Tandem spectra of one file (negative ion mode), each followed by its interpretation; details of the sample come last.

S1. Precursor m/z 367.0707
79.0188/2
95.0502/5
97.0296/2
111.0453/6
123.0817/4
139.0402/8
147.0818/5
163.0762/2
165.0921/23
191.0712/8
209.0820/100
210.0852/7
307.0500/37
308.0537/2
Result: Ion formula probably C13H19O10S-. Collision energy 27.5.
Peaks:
- 95.0502: C6H7O-
- 111.0453: C6H7O2-
- 123.0817: C8H11O-
- 139.0402: C7H7O3-
- 147.0818: C10H11O-
- 165.0921: C10H13O2-
- 191.0712: C11H11O3-
- 209.0820: C11H13O4-
- 307.0500: C11H15O8S-

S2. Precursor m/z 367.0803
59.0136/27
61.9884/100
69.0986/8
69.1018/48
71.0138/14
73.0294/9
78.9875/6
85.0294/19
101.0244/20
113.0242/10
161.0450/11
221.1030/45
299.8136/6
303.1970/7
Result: Small ions: 113.0242 C5H5O3-, 101.0244 C4H5O3-, 85.0294 C4H5O2-, 73.0294 C3H5O2-, 71.0138 C3H3O2-, 59.0136 C2H3O2-. Formula: undetermined. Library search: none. Collision energy 27.5.

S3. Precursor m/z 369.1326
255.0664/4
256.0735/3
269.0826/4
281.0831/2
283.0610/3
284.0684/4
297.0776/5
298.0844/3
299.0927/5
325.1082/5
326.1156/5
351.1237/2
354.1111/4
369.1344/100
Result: Neutral losses: H2O to 351.1237. Formula: undetermined. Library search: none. Collision energy 27.5.

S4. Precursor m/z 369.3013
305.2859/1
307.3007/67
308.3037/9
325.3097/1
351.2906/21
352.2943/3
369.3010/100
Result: Likely Docosanedioate, O=C(O)CCCCCCCCCCCCCCCCCCCCC(=O)O or a close isomer (C22H42O4, [M-H]-). Likely class: Fatty Acyls. Collision energy 27.5.
Peaks:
- 307.3007: C21H39O-
- 351.2906: C22H39O3-
- 369.3010: precursor
Possible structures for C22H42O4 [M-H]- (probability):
- Docosanedioate, O=C(O)CCCCCCCCCCCCCCCCCCCCC(=O)O: 0.74
- something else: 0.26

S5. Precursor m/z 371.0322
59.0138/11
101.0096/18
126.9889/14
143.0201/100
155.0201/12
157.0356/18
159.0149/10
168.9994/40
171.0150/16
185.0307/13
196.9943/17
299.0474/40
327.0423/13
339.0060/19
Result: Neutral losses: CH4O to 339.0060, CO2 to 327.0423. Small ions: 59.0138 C2H3O2-. Ranked ion formulas (unconfirmed): C15H10F3N2O4S- (score 0.21, explains 100%). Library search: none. Collision energy 27.5.

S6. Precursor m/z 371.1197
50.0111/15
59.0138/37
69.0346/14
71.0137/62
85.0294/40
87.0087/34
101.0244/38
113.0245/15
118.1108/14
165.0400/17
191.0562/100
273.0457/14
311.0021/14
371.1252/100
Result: Neutral losses: C6H12O6 to 191.0562. Small ions: 113.0245 C5H5O3-, 101.0244 C4H5O3-, 87.0087 C3H3O3-, 85.0294 C4H5O2-, 71.0137 C3H3O2-, 69.0346 C4H5O-, 59.0138 C2H3O2-. Commonly read as 113.0245 (hexuronic acid or hexose fragment), though other structures fit. Formula: undetermined. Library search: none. Collision energy 27.5.

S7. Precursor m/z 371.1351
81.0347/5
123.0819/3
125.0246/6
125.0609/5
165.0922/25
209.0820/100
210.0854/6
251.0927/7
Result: Tentatively 1-[(3-methylbutanoyl)phloroglucinyl]-glucopyranoside, CC(C)CC(=O)c1c(O)cc(O)cc1OC1OC(CO)C(O)C(O)C1O or a related isomer (C17H24O9, [M-H]-). Collision energy 27.5.
Peaks:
- 81.0347: C5H5O-
- 125.0246: C6H5O3-
- 125.0609: C7H9O2-
- 165.0922: C10H13O2-
- 209.0820: C11H13O4-
- 251.0927: C13H15O5-
Possible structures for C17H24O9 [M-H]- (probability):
- 1-[(pentanoyl)-phloroglucinyl]-glucopyranoside, CCCCC(=O)c1c(O)cc(O)cc1OC1OC(CO)C(O)C(O)C1O: 0.06
- 1-[(3-methylbutanoyl)phloroglucinyl]-glucopyranoside, CC(C)CC(=O)c1c(O)cc(O)cc1OC1OC(CO)C(O)C(O)C1O: 0.04
- something else: 0.90

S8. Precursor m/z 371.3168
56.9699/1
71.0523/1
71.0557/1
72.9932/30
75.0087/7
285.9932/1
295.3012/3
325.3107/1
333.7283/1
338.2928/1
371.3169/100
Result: C22H43O4-; most likely C22H44O4 as [M-H]-. No structure assigned. Collision energy 27.5.
Peaks:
- 72.9932: C2HO3-
- 75.0087: C2H3O3-
- 295.3012: C20H39O-
- 325.3107: C21H41O2-
- 371.3169: precursor

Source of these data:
Species named by the depositors: Callistemon rigidus
Acquired on: Q Exactive
Title: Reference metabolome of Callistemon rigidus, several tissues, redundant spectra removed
